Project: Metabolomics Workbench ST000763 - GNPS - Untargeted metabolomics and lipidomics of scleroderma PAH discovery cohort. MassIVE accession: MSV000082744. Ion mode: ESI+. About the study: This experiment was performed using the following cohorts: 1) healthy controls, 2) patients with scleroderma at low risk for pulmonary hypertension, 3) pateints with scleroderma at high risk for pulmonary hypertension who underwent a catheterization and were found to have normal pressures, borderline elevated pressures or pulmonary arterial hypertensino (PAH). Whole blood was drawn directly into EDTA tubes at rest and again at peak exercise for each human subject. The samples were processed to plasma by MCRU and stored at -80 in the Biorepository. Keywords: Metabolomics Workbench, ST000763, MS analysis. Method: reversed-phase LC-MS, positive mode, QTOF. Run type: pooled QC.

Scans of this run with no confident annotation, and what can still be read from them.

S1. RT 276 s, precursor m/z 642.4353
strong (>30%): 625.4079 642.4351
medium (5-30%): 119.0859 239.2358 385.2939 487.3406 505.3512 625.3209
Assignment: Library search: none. Tentative formulas, best first: C38H60NO7+ 0.70; C33H60N3O9+ 0.09. Top candidate: [M+NH4]+ of C38H56O7. If C38H60NO7+: main product ions: 625.4079 C38H57O7+, 505.3512 C30H49O6+, 487.3406 C30H47O5+, 385.2939 C22H41O5+, 239.2358 C16H31O+, 119.0859 C9H11+. Losses from the precursor: NH3 to 625.4079.

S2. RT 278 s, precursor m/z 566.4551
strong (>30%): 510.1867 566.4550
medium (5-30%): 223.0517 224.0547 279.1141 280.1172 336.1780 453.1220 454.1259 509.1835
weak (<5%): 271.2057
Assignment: Best ion formula, uncertain: C30H65NO6P+.

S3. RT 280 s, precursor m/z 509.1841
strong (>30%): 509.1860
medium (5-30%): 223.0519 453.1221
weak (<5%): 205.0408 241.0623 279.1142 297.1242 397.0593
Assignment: Reads as metal adduct ion. Confidence 0.66.

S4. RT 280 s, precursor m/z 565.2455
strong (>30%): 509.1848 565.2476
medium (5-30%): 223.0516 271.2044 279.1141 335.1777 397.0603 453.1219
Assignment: Best ion formula, uncertain: C29H43O7P2+. Confidence 0.58.
Peak assignments: 565.2476: C29H43O7P2+ precursor; 509.1848: C25H35O7P2+ (C4H8 lost); 453.1219: C21H27O7P2+; 397.0603: C17H19O7P2+; 271.2044: C19H27O+; 223.0516: C11H12O3P+

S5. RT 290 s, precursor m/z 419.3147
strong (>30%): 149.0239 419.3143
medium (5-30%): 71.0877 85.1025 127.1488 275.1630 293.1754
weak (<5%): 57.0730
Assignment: [M+H]+ of C26H42O4; probably Diisononyl phthalate, CC(C)CCCCCCOC(=O)c1ccccc1C(=O)OCCCCCCC(C)C or a near isomer. Likely class: Benzene and substituted derivatives. Confidence 0.76.
Ranked candidates for C26H42O4 [M+H]+: Diisononyl phthalate, CC(C)CCCCCCOC(=O)c1ccccc1C(=O)OCCCCCCC(C)C, p=0.76; Bis(3,5,5-trimethylhexyl) phthalate, CC(CCOC(=O)c1ccccc1C(=O)OCCC(C)CC(C)(C)C)CC(C)(C)C, p=0.08; something else, p=0.16
Peak assignments: 419.3143: C26H43O4+ precursor; 293.1754: C17H25O4+; 275.1630: C17H23O3+; 149.0239: C8H5O3+; 127.1488: C9H19+

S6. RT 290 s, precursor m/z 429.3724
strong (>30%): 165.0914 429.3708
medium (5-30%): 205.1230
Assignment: Likely formula C29H48O2 ([M+H]+, ion C29H49O2+). Likely class: Prenol lipids. Confidence 0.84.
Ranked candidates for C29H48O2 [M+H]+: Cc1c(C)c2c(c(C)c1O)CCC(C)(C=CCC(C)CCCC(C)CCCC(C)C)O2, p=0.19; Cc1c(C)c2c(c(C)c1O)CCC(C)(CCCC(C)CCCC(C)CCC1CC1C)O2, p=0.05; C=C(C)C(CCC(C)CCCC(C)C)CCC1(C)CCc2c(C)c(O)c(C)c(C)c2O1, p=0.04; CCCCCCCCCCCCCC=CCC1(C)CCc2c(C)c(O)c(C)c(C)c2O1, p=0.03; something else, p=0.69
Peak assignments: 429.3708: C29H49O2+ precursor; 205.1230: C13H17O2+; 165.0914: C10H13O2+

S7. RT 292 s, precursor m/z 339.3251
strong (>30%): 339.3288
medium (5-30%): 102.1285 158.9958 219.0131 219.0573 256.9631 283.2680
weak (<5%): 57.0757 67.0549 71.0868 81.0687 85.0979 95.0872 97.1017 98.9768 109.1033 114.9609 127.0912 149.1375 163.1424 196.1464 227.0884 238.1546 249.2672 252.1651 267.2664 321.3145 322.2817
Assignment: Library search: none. No confident formula. Losses from the precursor: H2O to 321.3145. By mass alone: 102.1285 C6H16N+, 97.1017 C7H13+, 67.0549 C5H7+.

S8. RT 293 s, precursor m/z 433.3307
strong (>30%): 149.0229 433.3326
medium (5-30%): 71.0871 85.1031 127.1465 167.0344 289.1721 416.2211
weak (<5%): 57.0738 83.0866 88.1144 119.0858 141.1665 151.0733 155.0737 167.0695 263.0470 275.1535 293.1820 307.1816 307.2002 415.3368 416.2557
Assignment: The ion is C27H45O4+. This scan alone may not settle the call.

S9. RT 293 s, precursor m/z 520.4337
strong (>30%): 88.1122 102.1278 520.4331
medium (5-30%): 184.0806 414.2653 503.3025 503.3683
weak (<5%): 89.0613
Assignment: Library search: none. Tentative formulas, best first: C32H58NO4+ 0.22. By mass alone: 102.1278 C6H16N+, 88.1122 C5H14N+.

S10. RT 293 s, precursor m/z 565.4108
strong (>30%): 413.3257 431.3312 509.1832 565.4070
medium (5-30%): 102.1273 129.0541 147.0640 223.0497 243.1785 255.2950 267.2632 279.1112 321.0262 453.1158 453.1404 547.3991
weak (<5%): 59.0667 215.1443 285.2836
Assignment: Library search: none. No confident formula. Losses from the precursor: H2O to 547.3991. By mass alone: 102.1273 C6H16N+.

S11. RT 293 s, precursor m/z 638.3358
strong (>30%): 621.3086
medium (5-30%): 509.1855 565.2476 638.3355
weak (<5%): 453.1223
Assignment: Best ion formula, uncertain: C33H54NO7P2+. Confidence 0.59.
Ranked candidates for C33H50O7P2 [M+NH4]+: CC(C)(C)c1ccc(OP2OCC3(CO2)COP(=O)(Oc2ccc(C(C)(C)C)cc2C(C)(C)C)OC3)c(C(C)(C)C)c1, p=0.39; something else, p=0.61
Peak assignments: 638.3355: C33H54NO7P2+ precursor; 621.3086: C33H51O7P2+ (NH3 lost); 565.2476: C29H43O7P2+ (C4H11N lost); 509.1855: C25H35O7P2+; 453.1223: C21H27O7P2+

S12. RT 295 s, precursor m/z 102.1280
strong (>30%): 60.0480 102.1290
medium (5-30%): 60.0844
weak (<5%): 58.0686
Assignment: Best ion formula, uncertain: C6H16N+.

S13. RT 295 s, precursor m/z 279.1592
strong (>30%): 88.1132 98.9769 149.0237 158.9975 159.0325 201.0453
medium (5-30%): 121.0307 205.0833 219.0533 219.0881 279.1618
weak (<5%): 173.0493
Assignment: Probably not a sample metabolite as such: calcium adduct ion, CaC10H27N2O4+. Confidence 0.73.

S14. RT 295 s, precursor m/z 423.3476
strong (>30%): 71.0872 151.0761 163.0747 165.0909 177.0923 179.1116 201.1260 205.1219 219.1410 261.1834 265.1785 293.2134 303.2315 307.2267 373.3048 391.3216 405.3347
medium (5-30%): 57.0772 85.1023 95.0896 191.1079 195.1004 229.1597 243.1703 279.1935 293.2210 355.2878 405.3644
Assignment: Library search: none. No confident formula. Losses from the precursor: CH4O to 391.3216, C5H8 to 355.2878. By mass alone: 85.1023 C6H13+.

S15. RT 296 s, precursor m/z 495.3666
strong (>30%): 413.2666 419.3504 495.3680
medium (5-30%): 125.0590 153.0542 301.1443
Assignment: Best ion formula, uncertain: C29H51O6+. This ion alone may not settle the call.

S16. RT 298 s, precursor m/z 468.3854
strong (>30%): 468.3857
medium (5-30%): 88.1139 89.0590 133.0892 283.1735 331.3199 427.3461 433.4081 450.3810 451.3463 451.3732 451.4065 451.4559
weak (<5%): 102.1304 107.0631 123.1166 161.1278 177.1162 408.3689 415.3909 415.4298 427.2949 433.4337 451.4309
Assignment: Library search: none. No confident formula. By mass alone: 123.1166 C9H15+, 89.0590 C4H9O2+.

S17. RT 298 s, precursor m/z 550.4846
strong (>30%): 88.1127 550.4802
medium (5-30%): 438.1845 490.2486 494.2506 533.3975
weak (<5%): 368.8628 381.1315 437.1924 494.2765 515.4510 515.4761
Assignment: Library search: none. No confident formula. Losses from the precursor: H2O + NH3 to 515.4510. By mass alone: 88.1127 C5H14N+.

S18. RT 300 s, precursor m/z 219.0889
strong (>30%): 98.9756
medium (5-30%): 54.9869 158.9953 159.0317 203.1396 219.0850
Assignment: Reads as metal adduct ion. Confidence 0.71.

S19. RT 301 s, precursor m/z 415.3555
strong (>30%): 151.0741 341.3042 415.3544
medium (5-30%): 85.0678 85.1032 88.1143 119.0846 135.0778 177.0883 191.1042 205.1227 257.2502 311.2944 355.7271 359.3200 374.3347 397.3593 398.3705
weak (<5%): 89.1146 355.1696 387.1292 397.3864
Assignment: Best ion formula, uncertain: C28H47O2+. This scan alone may not settle the call.
